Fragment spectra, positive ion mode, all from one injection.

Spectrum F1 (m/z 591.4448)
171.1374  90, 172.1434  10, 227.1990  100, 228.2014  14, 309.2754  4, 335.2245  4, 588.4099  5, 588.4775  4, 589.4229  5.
Tentatively CCCCCCCCCCCC(=O)OCCOCCOCCOCCOCCOCCOC(=O)CCCCCCC or a related isomer (C32H62O9, [M+H]+). Confidence 0.70. RT 8.3 min.
Peaks: m/z 309.2754 C20H37O2+; m/z 227.1990 C14H27O2+; m/z 171.1374 C10H19O2+
Candidates for C32H62O9 [M+H]+, with the chance of each: CCCCCCCCCCCC(=O)OCCOCCOCCOCCOCCOCCOC(=O)CCCCCCC: 0.70; CCCCCCCCCCCC(=O)OCCOCCOCCOCCOCCOCCOC(=O)C(CC)CCCC: 0.03; other: 0.27

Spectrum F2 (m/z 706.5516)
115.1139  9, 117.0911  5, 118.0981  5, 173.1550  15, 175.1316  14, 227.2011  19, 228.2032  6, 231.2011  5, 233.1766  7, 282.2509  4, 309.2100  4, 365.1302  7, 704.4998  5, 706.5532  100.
Fragments with one fitting formula: 118.0981 C4H12N3O+. No formula scored well. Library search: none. RT 9.5 min.

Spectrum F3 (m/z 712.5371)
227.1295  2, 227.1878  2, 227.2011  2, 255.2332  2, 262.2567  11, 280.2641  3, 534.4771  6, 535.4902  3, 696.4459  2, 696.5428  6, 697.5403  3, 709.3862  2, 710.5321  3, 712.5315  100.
Ion formula probably C40H74NO9+. A better scan would help confirm this. RT 8.5 min.

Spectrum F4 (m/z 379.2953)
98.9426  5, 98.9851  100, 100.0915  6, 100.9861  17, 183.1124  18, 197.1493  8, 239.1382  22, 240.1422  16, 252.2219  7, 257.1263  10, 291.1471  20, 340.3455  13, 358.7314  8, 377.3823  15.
Ion formula probably C20H44O4P+. Confidence 0.54. RT 8.9 min.
Peaks: m/z 239.1382 C10H24O4P+; m/z 183.1124 C7H20O3P+; m/z 98.9851 H4O4P+
Candidates for C20H43O4P [M+H]+, with the chance of each: didecyl hydrogen phosphate, CCCCCCCCCCOP(=O)(O)OCCCCCCCCCC: 0.34; other: 0.66

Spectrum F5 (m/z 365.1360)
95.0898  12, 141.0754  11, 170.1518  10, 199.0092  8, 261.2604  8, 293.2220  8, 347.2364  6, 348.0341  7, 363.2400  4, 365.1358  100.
The ion is C20H22NaO5+. Another ion of the same compound would help confirm this. RT 9.2 min.

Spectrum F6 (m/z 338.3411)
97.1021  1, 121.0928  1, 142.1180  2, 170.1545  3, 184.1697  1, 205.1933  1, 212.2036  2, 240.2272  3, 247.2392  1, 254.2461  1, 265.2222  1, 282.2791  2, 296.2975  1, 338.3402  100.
Ion C22H44NO+, likely [M+H]+ of C22H43NO; structure open. RT 8.1 min.

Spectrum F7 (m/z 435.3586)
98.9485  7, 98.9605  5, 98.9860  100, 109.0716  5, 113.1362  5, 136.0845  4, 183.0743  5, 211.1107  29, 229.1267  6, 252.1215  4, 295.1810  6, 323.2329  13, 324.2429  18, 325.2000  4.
Tentatively Tris(2-ethylhexyl)phosphate, CCCCC(CC)COP(=O)(OCC(CC)CCCC)OCC(CC)CCCC (C24H51O4P, [M+H]+). Confidence 0.58. RT 9.1 min.
Peaks: m/z 323.2329 C16H36O4P+; m/z 98.9860 H4O4P+
Candidates for C24H51O4P [M+H]+, with the chance of each: Tris(2-ethylhexyl)phosphate, CCCCC(CC)COP(=O)(OCC(CC)CCCC)OCC(CC)CCCC: 0.58; trioctyl phosphate, CCCCCCCCOP(=O)(OCCCCCCCC)OCCCCCCCC: 0.04; other: 0.38

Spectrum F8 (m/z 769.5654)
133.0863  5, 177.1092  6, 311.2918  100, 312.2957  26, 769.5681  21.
Tentatively CCCCCCCCCCCCCCCCCC(=O)OCCOCCOCCOCCOCCOCCOCCOCCOCCOCCOCCO or a related isomer (C40H80O13, [M+H]+). Confidence 0.63. RT 8.0 min.
Peaks: m/z 769.5681 C40H81O13+ (precursor); m/z 311.2918 C20H39O2+; m/z 133.0863 C6H13O3+
Candidates for C40H80O13 [M+H]+, with the chance of each: CCCCCCCCCCCCCCCCCC(=O)OCCOCCOCCOCCOCCOCCOCCOCCOCCOCCOCCO: 0.63; other: 0.37

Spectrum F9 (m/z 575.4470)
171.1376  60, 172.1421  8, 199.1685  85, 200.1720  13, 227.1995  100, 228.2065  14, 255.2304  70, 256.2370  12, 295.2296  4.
Ion formula probably C32H63O8+. Confidence 0.64. RT 8.7 min.
Peaks: m/z 295.2296 C18H31O3+; m/z 255.2304 C16H31O2+; m/z 227.1995 C14H27O2+; m/z 199.1685 C12H23O2+; m/z 171.1376 C10H19O2+
Candidates for C32H62O8 [M+H]+, with the chance of each: CCCCCCCCCCCCCC(=O)OCCOCCOCCOCCOCCOC(=O)CCCCCCC (in silico): 0.16; other: 0.84

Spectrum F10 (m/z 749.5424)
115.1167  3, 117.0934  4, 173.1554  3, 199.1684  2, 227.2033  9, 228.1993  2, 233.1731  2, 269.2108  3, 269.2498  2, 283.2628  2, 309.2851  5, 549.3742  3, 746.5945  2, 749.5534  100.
Fragments with one fitting formula: 173.1554 C10H21O2+. No formula scored well. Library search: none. RT 9.6 min.

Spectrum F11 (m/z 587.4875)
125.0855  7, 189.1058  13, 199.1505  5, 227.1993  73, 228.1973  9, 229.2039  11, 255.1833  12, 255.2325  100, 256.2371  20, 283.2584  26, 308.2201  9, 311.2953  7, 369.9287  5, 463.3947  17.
Ion formula probably C34H67O7+. Confidence 0.59. RT 9.6 min.
Peaks: m/z 463.3947 C26H55O6+; m/z 311.2953 C20H39O2+; m/z 255.2325 C16H31O2+; m/z 227.1993 C14H27O2+

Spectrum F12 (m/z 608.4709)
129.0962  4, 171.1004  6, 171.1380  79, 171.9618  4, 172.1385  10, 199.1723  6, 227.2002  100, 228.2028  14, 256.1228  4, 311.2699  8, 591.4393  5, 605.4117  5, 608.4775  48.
[M+NH4]+ of C32H62O9; probably CCCCCCCCCCCC(=O)OCCOCCOCCOCCOCCOCCOC(=O)CCCCCCC or a near isomer. Confidence 0.71. RT 8.3 min.
Peaks: m/z 311.2699 C23H35+; m/z 227.2002 C14H27O2+; m/z 171.1380 C10H19O2+; m/z 171.1004 C9H15O3+
Candidates for C32H62O9 [M+NH4]+, with the chance of each: CCCCCCCCCCCC(=O)OCCOCCOCCOCCOCCOCCOC(=O)CCCCCCC: 0.71; CCCCCCCCCCCC(=O)OCCOCCOCCOCCOCCOCCOC(=O)C(CC)CCCC: 0.04; other: 0.25

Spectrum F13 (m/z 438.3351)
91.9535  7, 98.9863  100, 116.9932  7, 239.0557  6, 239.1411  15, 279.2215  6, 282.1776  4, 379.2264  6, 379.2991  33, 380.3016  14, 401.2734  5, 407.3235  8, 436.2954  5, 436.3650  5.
Ion formula probably C22H49NO5P+. Confidence 0.57. RT 7.9 min.
Peaks: m/z 379.2991 C20H44O4P+ (C2H5NO lost)

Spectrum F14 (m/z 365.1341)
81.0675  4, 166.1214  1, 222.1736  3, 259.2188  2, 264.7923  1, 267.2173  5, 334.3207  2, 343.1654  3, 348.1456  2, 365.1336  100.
Ion formula probably C20H22NaO5+. Another ion of the same compound would help confirm this. RT 8.4 min.

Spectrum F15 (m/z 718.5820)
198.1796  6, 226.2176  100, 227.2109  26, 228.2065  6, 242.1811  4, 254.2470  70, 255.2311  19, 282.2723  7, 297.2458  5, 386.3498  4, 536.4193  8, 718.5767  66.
Tentatively the lipid HexCer 34:0;O3 (C40H79NO9, [M+H]+). Confidence 0.57. RT 8.9 min.
Peaks: m/z 718.5767 C40H80NO9+ (precursor); m/z 536.4193 C28H58NO8+; m/z 255.2311 C16H31O2+; m/z 254.2470 C16H32NO+; m/z 226.2176 C14H28NO+

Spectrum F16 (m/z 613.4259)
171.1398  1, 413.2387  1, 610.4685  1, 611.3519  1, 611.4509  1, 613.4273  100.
The ion is C32H62NaO9+. Another ion of the same compound would help confirm this. RT 8.3 min.

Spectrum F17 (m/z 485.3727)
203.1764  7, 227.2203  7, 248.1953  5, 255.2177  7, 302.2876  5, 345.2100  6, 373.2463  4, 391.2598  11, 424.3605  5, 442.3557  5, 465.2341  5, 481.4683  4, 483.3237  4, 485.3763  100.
The ion is C26H55NaO4P+. Another ion of the same compound would help confirm this. RT 9.6 min.

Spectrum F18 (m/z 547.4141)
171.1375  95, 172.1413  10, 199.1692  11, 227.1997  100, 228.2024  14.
Tentatively CCCCCCCCCCCC(=O)OCCOCCOCCOCCOCCOC(=O)CCCCCCC or a related isomer (C30H58O8, [M+H]+). Confidence 0.70. RT 8.3 min.
Peaks: m/z 227.1997 C14H27O2+; m/z 199.1692 C12H23O2+; m/z 171.1375 C10H19O2+
Candidates for C30H58O8 [M+H]+, with the chance of each: CCCCCCCCCCCC(=O)OCCOCCOCCOCCOCCOC(=O)CCCCCCC: 0.70; CCCCCCCCCCCC(=O)OCCOCCOCCOCCOCCOC(=O)C(CC)CCCC: 0.08; other: 0.22

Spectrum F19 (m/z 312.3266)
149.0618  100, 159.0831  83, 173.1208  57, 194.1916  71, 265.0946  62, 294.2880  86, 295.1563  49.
Ion formula probably C20H42NO+. A better scan would help confirm this. RT 8.4 min.

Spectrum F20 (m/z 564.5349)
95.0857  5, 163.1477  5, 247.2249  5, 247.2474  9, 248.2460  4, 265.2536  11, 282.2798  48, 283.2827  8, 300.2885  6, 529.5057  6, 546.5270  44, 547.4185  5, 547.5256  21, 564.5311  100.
Probably Cer 36:2;O2, C36H69NO3, as [M+H]+. Confidence 0.75. RT 9.3 min.
Peaks: m/z 564.5311 C36H70NO3+ (precursor); m/z 546.5270 C36H68NO2+ (H2O lost); m/z 300.2885 C18H38NO2+; m/z 282.2798 C18H36NO+; m/z 265.2536 C18H33O+; m/z 247.2249 C14H31O3+; m/z 163.1477 C12H19+; m/z 95.0857 C7H11+

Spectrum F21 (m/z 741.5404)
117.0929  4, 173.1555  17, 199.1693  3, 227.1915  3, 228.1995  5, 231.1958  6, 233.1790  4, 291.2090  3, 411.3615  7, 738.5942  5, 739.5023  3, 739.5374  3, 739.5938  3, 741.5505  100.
Fragments with one fitting formula: 173.1555 C10H21O2+, 117.0929 C6H13O2+. No formula scored well. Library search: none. RT 9.6 min.

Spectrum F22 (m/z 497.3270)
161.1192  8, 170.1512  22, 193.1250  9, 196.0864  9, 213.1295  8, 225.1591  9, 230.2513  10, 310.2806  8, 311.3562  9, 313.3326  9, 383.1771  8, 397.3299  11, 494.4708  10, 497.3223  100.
Ion formula probably C29H46NaO5+. Another ion of the same compound would help confirm this. RT 8.8 min.

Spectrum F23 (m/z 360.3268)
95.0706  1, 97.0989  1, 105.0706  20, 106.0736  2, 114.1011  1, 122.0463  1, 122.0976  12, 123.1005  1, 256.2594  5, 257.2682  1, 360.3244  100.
Tentatively C16 0 N-Acyl 2-phenylethylamine, CCCCCCCCCCCCCCCC(=O)NCCc1ccccc1 or a related isomer (C24H41NO, [M+H]+). A better scan would help confirm this. Confidence 0.53. RT 8.1 min.
Peaks: m/z 360.3244 C24H42NO+ (precursor); m/z 122.0976 C8H12N+; m/z 105.0706 C8H9+
Candidates for C24H41NO [M+H]+, with the chance of each: C16 0 N-Acyl 2-phenylethylamine, CCCCCCCCCCCCCCCC(=O)NCCc1ccccc1: 0.53; N-[(4-methylphenyl)methyl]hexadecanamide, CCCCCCCCCCCCCCCC(=O)NCc1ccc(C)cc1: 0.04; other: 0.43

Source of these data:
Source given for the study: environmental samples
Mass spectrometer: maXis
Setting: temperate forest facility
Method: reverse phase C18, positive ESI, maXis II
Treatment: cadaver decomposition
Material: soil swab near human cadaver
Title: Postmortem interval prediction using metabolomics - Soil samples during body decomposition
